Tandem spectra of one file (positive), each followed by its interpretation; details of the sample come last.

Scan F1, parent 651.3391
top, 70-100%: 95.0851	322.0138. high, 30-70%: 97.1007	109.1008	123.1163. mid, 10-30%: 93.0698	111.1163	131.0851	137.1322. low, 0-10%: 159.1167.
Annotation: Small ions: 159.1167 C12H15+, 137.1322 C10H17+, 131.0851 C10H11+, 123.1163 C9H15+, 111.1163 C8H15+, 109.1008 C8H13+, 97.1007 C7H13+, 95.0851 C7H11+, 93.0698 C7H9+. Ranked ion formulas (unconfirmed): C40H47N2O6+ (score 0.12, explains 90%). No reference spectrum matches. Retention time: 51.7 min.

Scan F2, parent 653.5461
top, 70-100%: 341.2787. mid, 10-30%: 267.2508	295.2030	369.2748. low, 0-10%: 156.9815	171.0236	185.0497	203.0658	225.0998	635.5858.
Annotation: Ion formula C43H73O4+; adduct and structure open. A better scan would help confirm this. Some main peaks are unassigned, so the spectrum may be mixed. Retention time: 51.9 min.

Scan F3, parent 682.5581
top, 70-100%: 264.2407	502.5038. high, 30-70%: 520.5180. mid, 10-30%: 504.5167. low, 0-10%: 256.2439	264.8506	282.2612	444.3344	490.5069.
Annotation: Likely inorganic or metal-containing ion. A better scan would help confirm this. Retention time: 52.2 min.

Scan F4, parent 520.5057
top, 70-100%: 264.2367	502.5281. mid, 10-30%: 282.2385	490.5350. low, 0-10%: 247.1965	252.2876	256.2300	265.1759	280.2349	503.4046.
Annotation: Ion formula C34H66NO2+; adduct and structure open. A better scan would help confirm this. Some main peaks are unassigned, so the spectrum may be mixed. Retention time: 52.5 min.

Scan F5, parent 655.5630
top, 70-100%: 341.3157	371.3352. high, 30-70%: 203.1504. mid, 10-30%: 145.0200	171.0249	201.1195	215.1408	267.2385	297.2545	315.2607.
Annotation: Ion formula C43H75O4+; adduct and structure open. A better scan would help confirm this. Some main peaks are unassigned, so the spectrum may be mixed. Retention time: 52.6 min.

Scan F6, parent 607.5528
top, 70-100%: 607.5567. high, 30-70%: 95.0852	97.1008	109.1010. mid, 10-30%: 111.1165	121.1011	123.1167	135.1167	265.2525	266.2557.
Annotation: Small ions: 135.1167 C10H15+, 123.1167 C9H15+, 121.1011 C9H13+, 111.1165 C8H15+, 109.1010 C8H13+, 97.1008 C7H13+, 95.0852 C7H11+. Ranked ion formulas (unconfirmed): C41H71N2O+ (score 0.34, explains 64%). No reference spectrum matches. Retention time: 52.7 min.

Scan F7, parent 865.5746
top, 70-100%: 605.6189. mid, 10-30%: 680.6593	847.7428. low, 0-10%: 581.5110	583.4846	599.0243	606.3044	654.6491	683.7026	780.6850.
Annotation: Best ion formula, uncertain: C45H86O13P+. This ion alone may not settle the call. Retention time: 52.9 min.

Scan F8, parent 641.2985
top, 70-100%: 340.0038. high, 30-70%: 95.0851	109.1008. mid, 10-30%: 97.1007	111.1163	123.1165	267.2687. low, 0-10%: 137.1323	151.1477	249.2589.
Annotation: Small ions: 137.1323 C10H17+, 123.1165 C9H15+, 111.1163 C8H15+, 109.1008 C8H13+, 97.1007 C7H13+, 95.0851 C7H11+. No formula scored well. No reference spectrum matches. Retention time: 52.9 min.

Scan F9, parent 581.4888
top, 70-100%: 279.2676 [C19H35O+]. high, 30-70%: 95.0851 [C7H11+]	581.4913 [C39H65O3+ (precursor)]. mid, 10-30%: 93.0694 [C7H9+]	97.0643 [C6H9O+]	97.1008 [C7H13+]	107.0852 [C8H11+]	109.1008 [C8H13+]	121.1009 [C9H13+]	135.1166 [C10H15+].
Annotation: Best ion formula, uncertain: C39H65O3+. Retention time: 53.3 min.

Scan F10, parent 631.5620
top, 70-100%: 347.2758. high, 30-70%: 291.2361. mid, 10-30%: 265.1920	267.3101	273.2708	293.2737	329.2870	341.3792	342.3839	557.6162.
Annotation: Ion formula C41H75O4+; adduct and structure open. A better scan would help confirm this. Retention time: 53.4 min.

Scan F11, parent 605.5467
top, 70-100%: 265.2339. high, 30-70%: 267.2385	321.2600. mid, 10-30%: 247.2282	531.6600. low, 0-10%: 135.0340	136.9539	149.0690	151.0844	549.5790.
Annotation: Ion formula C39H73O4+; adduct and structure open. A better scan would help confirm this. Retention time: 53.5 min.

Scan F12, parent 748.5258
top, 70-100%: 390.2770. mid, 10-30%: 183.9896	359.2562 [C23H35O3+]	730.5474. low, 0-10%: 185.0134	292.2602	362.2504	388.2724	623.5607	624.5494.
Annotation: Best ion formula, uncertain: C43H75NO7P+. A better scan would help confirm this. Retention time: 53.5 min.

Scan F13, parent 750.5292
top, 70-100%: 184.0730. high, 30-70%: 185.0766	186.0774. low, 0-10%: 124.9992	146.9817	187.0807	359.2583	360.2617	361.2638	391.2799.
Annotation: Best ion formula, uncertain: C43H75NO7P+. The selected precursor is its M+2 isotope peak. Retention time: 53.7 min.

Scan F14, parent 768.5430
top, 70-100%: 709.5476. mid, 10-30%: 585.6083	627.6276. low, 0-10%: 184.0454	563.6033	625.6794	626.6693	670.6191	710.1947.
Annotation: Best ion formula, uncertain: C41H80NNaO8P+. A better scan would help confirm this. Retention time: 53.7 min.

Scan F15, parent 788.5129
top, 70-100%: 647.5000 [C41H68NaO4+ (C2H8NO4P lost)]. high, 30-70%: 164.0082 [C2H8NNaO4P+]	184.0731	745.4772 [C41H71NaO8P+ (C2H5N lost)]. mid, 10-30%: 120.9659	603.5338	625.5181	788.5186 [C43H76NNaO8P+ (precursor)]. low, 0-10%: 185.0768	186.0775.
Annotation: Best ion formula, uncertain: C43H76NNaO8P+. Retention time: 54.0 min.

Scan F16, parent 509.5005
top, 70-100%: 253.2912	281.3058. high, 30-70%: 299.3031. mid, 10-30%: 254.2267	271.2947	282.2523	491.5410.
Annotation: Ion formula C32H65N2O2+; adduct and structure open. A better scan would help confirm this. Retention time: 54.2 min.

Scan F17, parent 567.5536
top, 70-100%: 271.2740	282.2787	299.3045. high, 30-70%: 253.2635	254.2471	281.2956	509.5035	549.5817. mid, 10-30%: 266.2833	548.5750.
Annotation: Likely inorganic or metal-containing ion. A better scan would help confirm this. Retention time: 54.3 min.

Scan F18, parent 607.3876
top, 70-100%: 95.0851 [C7H11+]	109.1008 [C8H13+]. high, 30-70%: 97.1008 [C7H13+]	111.1165 [C8H15+]	121.1009 [C9H13+]	123.1165 [C9H15+]	135.1165 [C10H15+]	265.2520 [C18H33O+]	266.2554	495.2652 [C30H40O4P+ (C8H16 lost)].
Annotation: C38H56O4P+; most likely C38H55O4P as [M+H]+. No structure assigned. A better scan would help confirm this. Retention time: 54.3 min.
Ranked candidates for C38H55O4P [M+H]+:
CC(C)(C)c1ccc(OP(=O)(Oc2ccc(C(C)(C)C)cc2C(C)(C)C)Oc2ccc(C(C)(C)C)cc2C(C)(C)C)cc1 (in silico) (0.13)
(2-tert-butylphenyl) bis(2,4-ditert-butylphenyl) phosphate, CC(C)(C)c1ccc(OP(=O)(Oc2ccccc2C(C)(C)C)Oc2ccc(C(C)(C)C)cc2C(C)(C)C)c(C(C)(C)C)c1 (0.03)
not listed (0.84)

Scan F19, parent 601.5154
top, 70-100%: 95.0851 [C7H11+]. high, 30-70%: 93.0695 [C7H9+]	107.0852 [C8H11+]	109.1009 [C8H13+]	121.1010 [C9H13+]	123.1166 [C9H15+]	135.1166 [C10H15+]. mid, 10-30%: 97.1008 [C7H13+]	133.1011 [C10H13+]	149.1324 [C11H17+].
Annotation: C39H69O4+; most likely C39H70O5 as [M+H-H2O]+. No structure assigned. Retention time: 54.4 min.

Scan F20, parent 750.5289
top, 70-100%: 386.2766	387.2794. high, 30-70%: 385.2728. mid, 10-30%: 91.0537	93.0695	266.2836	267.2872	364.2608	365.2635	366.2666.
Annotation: Small ions: 93.0695 C7H9+, 91.0537 C7H7+. No formula scored well. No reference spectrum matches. Retention time: 54.7 min.

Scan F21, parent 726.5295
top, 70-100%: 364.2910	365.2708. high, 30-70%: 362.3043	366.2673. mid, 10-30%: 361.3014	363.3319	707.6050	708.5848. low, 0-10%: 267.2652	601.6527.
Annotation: Best ion formula, uncertain: C41H75NO7P+. The selected precursor is its M+2 isotope peak. Retention time: 55.3 min.

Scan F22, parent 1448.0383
top, 70-100%: 361.2731 [C23H37O3+]. high, 30-70%: 364.2603 [C18H39NO4P+]. mid, 10-30%: 119.0853 [C9H11+]	121.1008 [C9H13+]	203.1789 [C15H23+]	266.2847 [C18H36N+]	279.2675 [C19H35O+]. low, 0-10%: 91.0536 [C7H7+]	93.0694 [C7H9+]	95.0851 [C7H11+].
Annotation: Tentatively the lipid PE O-36:5 (C41H74NO7P, [2M+H]+). This ion alone may not settle the call. Retention time: 55.3 min.

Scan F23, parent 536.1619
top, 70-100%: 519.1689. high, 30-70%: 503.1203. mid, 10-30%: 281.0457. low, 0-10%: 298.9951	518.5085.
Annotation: Likely siloxane background ion. A better scan would help confirm this. Retention time: 55.5 min.

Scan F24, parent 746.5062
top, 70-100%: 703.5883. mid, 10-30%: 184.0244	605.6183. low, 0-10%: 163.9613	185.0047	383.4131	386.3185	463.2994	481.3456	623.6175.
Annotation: Best ion formula, uncertain: C41H74NNaO7P+. A better scan would help confirm this. Some main peaks are unassigned, so the spectrum may be mixed. Retention time: 55.5 min.

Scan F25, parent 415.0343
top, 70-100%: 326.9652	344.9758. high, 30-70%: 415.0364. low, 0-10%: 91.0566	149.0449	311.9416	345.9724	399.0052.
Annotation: Likely inorganic or metal-containing ion. Retention time: 55.6 min.

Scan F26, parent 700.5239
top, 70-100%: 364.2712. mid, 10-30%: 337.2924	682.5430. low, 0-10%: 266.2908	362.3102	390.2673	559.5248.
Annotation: Ion formula C39H75NO7P+; adduct and structure open. A better scan would help confirm this. Retention time: 55.6 min.

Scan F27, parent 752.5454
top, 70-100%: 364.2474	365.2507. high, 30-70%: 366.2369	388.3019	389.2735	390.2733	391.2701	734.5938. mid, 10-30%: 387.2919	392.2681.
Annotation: Best ion formula, uncertain: C43H77NO7P+. The selected precursor is its M+2 isotope peak. Retention time: 55.6 min.

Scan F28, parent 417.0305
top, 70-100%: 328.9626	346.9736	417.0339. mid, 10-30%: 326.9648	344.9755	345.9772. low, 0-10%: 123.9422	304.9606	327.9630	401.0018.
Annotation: Likely inorganic or metal-containing ion. Retention time: 55.7 min.

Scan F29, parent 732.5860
top, 70-100%: 184.0729 [C5H15NO4P+]. high, 30-70%: 266.2836 [C18H36N+]. mid, 10-30%: 292.2992 [C20H38N+]. low, 0-10%: 124.9996.
Annotation: Likely the lipid PC O-33:1 (C41H82NO7P, [M+H]+). Retention time: 55.8 min.

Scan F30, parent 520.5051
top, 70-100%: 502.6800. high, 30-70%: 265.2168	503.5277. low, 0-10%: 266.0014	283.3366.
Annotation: Best ion formula, uncertain: C34H66NO2+. Some main peaks are unassigned, so the spectrum may be mixed. Retention time: 55.9 min.

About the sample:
Organism: Homo sapiens
Acquired on: LTQ Orbitrap Velos
Time: 18 hours
Material: Calu-3 2B4 cells
Treatment: MERS-CoV delta16 mutant infection
Method: lipidomics, positive mode
Data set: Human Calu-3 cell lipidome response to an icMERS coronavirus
